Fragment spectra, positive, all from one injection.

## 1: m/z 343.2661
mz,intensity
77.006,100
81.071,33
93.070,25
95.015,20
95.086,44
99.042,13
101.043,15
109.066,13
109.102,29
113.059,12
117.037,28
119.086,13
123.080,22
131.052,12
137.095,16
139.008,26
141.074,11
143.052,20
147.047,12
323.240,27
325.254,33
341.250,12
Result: Mass differences fit H2O to 325.254. By mass alone: 119.086 C9H11+, 109.102 C8H13+, 95.086 C7H11+, 93.070 C7H9+, 81.071 C6H9+. Tentative formulas, best first: C20H39O2S+ (87% of fragment height). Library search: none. It comes off at 5.7 min.

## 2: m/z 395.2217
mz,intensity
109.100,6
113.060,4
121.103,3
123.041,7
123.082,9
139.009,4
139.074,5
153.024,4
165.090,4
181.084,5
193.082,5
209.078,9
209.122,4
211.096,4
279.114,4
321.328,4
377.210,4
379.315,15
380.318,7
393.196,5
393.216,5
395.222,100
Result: Mass differences fit H2O to 377.210. No formula scored well. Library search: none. It comes off at 5.7 min.

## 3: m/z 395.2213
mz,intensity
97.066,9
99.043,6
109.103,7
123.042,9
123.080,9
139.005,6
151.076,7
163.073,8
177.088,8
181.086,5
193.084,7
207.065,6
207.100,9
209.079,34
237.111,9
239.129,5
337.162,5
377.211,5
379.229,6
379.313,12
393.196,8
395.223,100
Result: Mass differences fit H2O to 377.211. By mass alone: 97.066 C6H9O+. No formula scored well. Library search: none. It comes off at 5.2 min.

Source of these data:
Acquired on: maXis
Run type: blank
Method: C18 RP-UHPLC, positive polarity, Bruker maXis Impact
Data set: CIAO C18-LC-MS/MS Positive Polarity
Repository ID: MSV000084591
